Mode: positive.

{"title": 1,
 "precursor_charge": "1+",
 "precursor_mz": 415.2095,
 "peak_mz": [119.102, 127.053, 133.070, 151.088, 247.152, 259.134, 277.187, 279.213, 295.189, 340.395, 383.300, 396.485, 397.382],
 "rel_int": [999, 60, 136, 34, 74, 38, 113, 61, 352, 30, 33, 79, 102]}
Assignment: Tentative composition C24H31O6+. This scan alone may not settle the call. Some main peaks are unassigned, so the spectrum may be mixed. Eluted at 11.5 min.

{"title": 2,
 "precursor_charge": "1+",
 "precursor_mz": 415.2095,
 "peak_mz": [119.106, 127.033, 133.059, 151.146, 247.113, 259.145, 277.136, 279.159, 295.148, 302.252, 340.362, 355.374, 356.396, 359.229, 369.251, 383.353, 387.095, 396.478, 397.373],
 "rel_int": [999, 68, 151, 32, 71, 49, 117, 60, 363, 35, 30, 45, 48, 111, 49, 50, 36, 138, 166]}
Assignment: Tentative composition C24H31O6+. This scan alone may not settle the call. Eluted at 11.5 min.

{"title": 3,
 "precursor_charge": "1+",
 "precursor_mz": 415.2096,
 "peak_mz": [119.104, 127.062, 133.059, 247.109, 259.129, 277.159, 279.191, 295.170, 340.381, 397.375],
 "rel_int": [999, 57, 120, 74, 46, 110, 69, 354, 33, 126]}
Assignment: Tentative composition C24H31O6+. This scan alone may not settle the call. Some main peaks are unassigned, so the spectrum may be mixed. Eluted at 11.5 min.

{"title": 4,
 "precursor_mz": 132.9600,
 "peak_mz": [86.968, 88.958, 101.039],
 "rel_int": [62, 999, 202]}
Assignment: Likely inorganic or metal-containing ion. This scan alone may not settle the call. Eluted at 11.5 min.

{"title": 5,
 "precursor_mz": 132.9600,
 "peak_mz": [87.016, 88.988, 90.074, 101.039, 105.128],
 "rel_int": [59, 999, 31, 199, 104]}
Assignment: Likely inorganic or metal-containing ion. This scan alone may not settle the call. Eluted at 11.5 min.

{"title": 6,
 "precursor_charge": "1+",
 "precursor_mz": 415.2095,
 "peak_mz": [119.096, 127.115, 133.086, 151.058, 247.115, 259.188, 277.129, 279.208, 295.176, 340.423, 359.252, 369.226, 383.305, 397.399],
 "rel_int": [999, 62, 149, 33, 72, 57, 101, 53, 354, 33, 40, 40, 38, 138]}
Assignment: Tentative composition C22H32NaO6+. This scan alone may not settle the call. Some main peaks are unassigned, so the spectrum may be mixed. Eluted at 11.5 min.

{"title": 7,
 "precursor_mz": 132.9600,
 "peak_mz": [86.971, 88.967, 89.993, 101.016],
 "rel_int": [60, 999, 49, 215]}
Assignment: Likely inorganic or metal-containing ion. This scan alone may not settle the call. Eluted at 11.5 min.

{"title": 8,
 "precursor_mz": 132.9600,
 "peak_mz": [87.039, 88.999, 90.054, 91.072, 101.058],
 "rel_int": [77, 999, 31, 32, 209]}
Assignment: Likely inorganic or metal-containing ion. This scan alone may not settle the call. Eluted at 11.5 min.

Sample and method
Source: Homo sapiens
Acquired on: LTQ Orbitrap Velos (Thermo Scientific)
Material: maternal plasma
Study: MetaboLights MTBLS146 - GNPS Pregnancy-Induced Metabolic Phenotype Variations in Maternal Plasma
